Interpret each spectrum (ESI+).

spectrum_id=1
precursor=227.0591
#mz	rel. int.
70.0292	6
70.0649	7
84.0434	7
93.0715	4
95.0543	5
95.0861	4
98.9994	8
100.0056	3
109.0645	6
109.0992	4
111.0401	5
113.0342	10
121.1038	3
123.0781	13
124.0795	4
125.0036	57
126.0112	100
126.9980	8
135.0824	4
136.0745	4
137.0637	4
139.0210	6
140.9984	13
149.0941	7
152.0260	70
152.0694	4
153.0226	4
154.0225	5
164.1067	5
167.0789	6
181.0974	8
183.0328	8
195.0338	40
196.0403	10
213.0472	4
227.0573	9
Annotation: Tentative composition C8H11N4O2S+. Retention 22 s.
Fragment ions: 70.0292 = C3H4NO+; 70.0649 = C4H8N+; 84.0434 = C4H6NO+; 98.9994 = C3H3N2S+; 113.0342 = C4H5N2O2+; 126.0112 = C4H4N3S+; 152.0260 = C6H6N3S+; 183.0328 = C6H7N4OS+; 196.0403 = C7H8N4OS+•; 227.0573 = C8H11N4O2S+ precursor

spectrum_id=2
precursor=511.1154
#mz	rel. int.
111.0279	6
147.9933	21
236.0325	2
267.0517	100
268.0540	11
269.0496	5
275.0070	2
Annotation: C16H24N8NaO6S2+; most likely C8H12N4O3S as [2M+Na]+. No structure assigned. This ion alone may not settle the call. Retention 22 s.
Fragment ions: 111.0279 = C2H7O5+; 147.9933 = C4H3N3NaS+

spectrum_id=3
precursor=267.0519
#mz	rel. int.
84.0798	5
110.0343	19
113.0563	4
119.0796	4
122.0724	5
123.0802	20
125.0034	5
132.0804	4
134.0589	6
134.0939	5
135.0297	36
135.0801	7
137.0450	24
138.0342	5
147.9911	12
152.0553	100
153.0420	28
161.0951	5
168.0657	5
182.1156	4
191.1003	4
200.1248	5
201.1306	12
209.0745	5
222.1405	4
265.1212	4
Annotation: C8H12N4NaO3S+; most likely C8H12N4O3S as [M+Na]+. No structure assigned. This ion alone may not settle the call. Retention 24 s.
Fragment ions: 84.0798 = C5H10N+; 110.0343 = C4H4N3O+; 135.0297 = C5H3N4O+; 137.0450 = C5H5N4O+; 138.0342 = C5H9NNaS+

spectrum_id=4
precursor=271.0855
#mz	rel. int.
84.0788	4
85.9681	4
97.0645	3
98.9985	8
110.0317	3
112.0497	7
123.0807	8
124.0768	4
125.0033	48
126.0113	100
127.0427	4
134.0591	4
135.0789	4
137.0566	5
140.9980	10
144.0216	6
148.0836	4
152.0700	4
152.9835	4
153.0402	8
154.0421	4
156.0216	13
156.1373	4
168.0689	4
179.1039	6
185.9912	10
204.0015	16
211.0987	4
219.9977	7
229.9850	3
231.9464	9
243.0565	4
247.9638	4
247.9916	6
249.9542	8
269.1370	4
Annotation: Tentative composition C10H15N4O3S+. Retention 29 s.
Fragment ions: 85.9681 = C2NOS+; 112.0497 = C4H6N3O+; 125.0033 = C4H3N3S+•; 126.0113 = C4H4N3S+; 134.0591 = C8H8NO+; 144.0216 = C4H6N3OS+; 153.0402 = C5H5N4O2+; 156.0216 = C5H6N3OS+
Candidates for C10H14N4O3S [M+H]+, with the chance of each: CC(C)ON=C(C(=O)NCC=O)c1csc(N)n1 (in silico) (0.11); something else (0.89)

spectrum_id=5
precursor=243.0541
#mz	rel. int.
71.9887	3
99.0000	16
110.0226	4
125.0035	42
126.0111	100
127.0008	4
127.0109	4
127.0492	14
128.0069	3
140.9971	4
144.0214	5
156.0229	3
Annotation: C8H11N4O3S+; most likely C8H10N4O3S as [M+H]+. No structure assigned. Retention 31 s.
Fragment ions: 99.0000 = C3H3N2S+; 125.0035 = C4H3N3S+•; 126.0111 = C4H4N3S+; 127.0492 = C5H7N2O2+; 144.0214 = C4H6N3OS+
Candidates for C8H10N4O3S [M+H]+, with the chance of each: CON=C(C(=O)NCC=O)c1csc(N)n1 (0.46); something else (0.54)

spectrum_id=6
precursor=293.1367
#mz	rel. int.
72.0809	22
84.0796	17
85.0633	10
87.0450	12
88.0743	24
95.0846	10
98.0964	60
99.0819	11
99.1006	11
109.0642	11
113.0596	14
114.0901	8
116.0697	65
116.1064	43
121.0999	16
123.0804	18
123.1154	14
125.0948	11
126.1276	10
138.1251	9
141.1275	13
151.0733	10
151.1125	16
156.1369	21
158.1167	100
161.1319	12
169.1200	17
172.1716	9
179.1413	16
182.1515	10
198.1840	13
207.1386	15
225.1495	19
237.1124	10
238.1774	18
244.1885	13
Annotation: By mass alone: 161.1319 C12H17+, 158.1167 C8H16NO2+, 126.1276 C8H16N+, 123.1154 C9H15+, 121.0999 C9H13+, 116.1064 C6H14NO+, 116.0697 C5H10NO2+, 113.0596 C6H9O2+, 98.0964 C6H12N+, 95.0846 C7H11+, 88.0743 C4H10NO+, 84.0796 C5H10N+, 72.0809 C4H10N+. Commonly read as 84.0796 (lysine or pipecolate immonium), though other structures fit. Retention 202 s.

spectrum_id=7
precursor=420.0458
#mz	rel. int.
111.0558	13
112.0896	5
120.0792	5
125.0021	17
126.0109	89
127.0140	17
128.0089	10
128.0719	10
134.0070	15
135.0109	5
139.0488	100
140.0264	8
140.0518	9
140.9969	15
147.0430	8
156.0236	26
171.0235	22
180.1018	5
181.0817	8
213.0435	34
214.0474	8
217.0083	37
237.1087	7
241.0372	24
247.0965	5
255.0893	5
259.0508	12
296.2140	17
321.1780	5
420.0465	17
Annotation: By mass alone: 139.0488 C6H7N2O2+. Formula candidates: C15H15N3NaO8S+ (88% of fragment height). Retention 204 s.

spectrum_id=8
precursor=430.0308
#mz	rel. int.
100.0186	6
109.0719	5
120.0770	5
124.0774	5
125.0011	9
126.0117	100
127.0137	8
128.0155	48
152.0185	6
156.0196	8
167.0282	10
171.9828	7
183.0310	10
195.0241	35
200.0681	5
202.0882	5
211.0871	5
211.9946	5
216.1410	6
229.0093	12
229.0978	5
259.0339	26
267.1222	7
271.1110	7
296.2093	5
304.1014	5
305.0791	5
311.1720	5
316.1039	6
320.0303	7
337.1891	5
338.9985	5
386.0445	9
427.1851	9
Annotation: Tentative composition C14H16N5O5S3+. Retention 207 s.
Fragment ions: 126.0117 = C4H4N3S+; 128.0155 = C5H6NOS+; 229.0093 = C8H9N2O2S2+; 259.0339 = C13H11N2S2+; 320.0303 = C13H10N3O5S+

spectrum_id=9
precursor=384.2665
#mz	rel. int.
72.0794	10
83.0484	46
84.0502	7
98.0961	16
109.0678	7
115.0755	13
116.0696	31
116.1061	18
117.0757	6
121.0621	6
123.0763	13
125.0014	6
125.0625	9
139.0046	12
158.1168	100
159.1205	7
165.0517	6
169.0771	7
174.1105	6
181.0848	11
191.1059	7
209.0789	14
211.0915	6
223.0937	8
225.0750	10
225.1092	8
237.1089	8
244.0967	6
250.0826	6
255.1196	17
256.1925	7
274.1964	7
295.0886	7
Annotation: By mass alone: 158.1168 C8H16NO2+, 116.0696 C5H10NO2+, 98.0961 C6H12N+, 72.0794 C4H10N+. Retention 229 s.

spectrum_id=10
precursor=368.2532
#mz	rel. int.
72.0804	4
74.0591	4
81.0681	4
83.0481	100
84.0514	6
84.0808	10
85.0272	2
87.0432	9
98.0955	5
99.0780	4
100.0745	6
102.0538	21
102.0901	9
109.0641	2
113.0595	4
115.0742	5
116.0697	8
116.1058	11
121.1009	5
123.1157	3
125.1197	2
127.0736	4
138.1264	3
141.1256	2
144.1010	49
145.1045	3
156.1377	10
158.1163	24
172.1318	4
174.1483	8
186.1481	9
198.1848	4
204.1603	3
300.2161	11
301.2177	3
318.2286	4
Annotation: Formula candidates: C19H34N3O4+ (94% of fragment height). The first would be C19H33N3O4 as [M+H]+. If C19H34N3O4+: peaks explained: 300.2161 C16H30NO4+, 186.1481 C10H20NO2+, 174.1483 C9H20NO2+, 158.1163 C8H16NO2+, 156.1377 C9H18NO+, 144.1010 C7H14NO2+, 127.0736 C7H11O2+, 121.1009 C9H13+, 116.1058 C6H14NO+, 116.0697 C5H10NO2+, 115.0742 C6H11O2+, 113.0595 C6H9O2+, 102.0901 C5H12NO+, 102.0538 C4H8NO2+, 100.0745 C5H10NO+, 98.0955 C6H12N+, 87.0432 C4H7O2+, 84.0808 C5H10N+, 83.0481 C5H7O+, 74.0591 C3H8NO+. Retention 249 s.

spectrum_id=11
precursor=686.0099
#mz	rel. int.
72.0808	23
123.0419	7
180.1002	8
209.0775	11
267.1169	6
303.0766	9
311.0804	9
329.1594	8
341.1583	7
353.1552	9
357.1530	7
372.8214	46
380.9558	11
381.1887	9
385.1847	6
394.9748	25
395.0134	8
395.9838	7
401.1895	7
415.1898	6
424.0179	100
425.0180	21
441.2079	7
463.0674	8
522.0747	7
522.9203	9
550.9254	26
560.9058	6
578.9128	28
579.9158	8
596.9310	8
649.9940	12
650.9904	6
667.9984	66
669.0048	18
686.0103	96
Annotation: Losses from the precursor: H2O to 667.9984. By mass alone: 72.0808 C4H10N+. Retention 264 s.

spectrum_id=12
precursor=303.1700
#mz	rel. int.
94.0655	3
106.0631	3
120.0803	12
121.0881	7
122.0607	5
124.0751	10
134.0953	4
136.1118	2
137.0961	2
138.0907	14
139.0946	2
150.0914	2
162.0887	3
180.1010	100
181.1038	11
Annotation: Tentative composition C17H23N2O3+. Retention 272 s.
Fragment ions: 120.0803 = C8H10N+; 124.0751 = C7H10NO+; 138.0907 = C8H12NO+; 180.1010 = C10H14NO2+

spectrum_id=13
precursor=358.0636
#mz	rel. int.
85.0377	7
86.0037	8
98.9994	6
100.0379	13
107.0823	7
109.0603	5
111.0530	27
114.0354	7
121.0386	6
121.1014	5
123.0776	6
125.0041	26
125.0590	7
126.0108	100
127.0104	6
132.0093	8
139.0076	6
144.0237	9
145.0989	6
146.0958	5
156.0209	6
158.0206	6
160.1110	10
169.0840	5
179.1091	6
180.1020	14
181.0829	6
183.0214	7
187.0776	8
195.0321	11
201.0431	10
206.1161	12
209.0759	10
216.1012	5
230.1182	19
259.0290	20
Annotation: Tentative composition C12H16N5O4S2+. Likely class: Lactams. Retention 274 s.
Fragment ions: 98.9994 = C3H3N2S+; 100.0379 = C4H6NO2+; 109.0603 = C2H9N2O3+; 114.0354 = C5H8NS+; 121.0386 = C6H5N2O+; 125.0041 = C6H5OS+; 125.0590 = C7H9O2+; 126.0108 = C4H4N3S+; 146.0958 = C10H12N+; 156.0209 = C5H6N3OS+; 169.0840 = C9H13O3+; 183.0214 = C7H7N2O2S+; 187.0776 = C9H15O2S+; 195.0321 = C7H7N4OS+; 201.0431 = C6H9N4O2S+; 259.0290 = C8H11N4O2S2+
Candidates for C12H15N5O4S2 [M+H]+, with the chance of each: CON=C(C(=O)NCC1NC(C(=O)O)=CCS1)c1csc(N)n1 (0.14); CON=C(C(=O)NCC1N=C(C(=O)O)CCS1)c1csc(N)n1 (0.06); something else (0.80)

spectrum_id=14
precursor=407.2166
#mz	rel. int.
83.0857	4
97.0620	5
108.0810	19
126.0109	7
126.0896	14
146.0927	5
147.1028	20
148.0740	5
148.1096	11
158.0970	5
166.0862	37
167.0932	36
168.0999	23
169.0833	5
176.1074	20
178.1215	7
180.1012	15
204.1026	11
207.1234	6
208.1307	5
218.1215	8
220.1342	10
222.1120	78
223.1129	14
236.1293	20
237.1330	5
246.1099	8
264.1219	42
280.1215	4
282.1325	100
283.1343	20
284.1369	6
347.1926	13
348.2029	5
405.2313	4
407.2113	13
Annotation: Losses from the precursor: C2H4O2 to 347.1926. By mass alone: 108.0810 C7H10N+. Retention 276 s.

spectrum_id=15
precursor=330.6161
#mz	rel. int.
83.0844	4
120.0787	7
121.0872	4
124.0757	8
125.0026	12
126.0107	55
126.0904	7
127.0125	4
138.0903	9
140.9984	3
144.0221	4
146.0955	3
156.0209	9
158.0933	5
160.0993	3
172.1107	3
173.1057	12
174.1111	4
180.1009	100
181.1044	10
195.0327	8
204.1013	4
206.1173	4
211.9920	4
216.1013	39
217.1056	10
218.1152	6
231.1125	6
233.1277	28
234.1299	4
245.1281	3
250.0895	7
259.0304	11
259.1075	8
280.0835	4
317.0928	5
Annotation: By mass alone: 124.0757 C7H10NO+. Retention 281 s.

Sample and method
Source given for the study: Homo sapiens
Mass spectrometer: maXis
Extract: ethanol
Method: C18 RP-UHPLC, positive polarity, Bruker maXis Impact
Project: CIAO C18-LC-MS/MS Positive Polarity
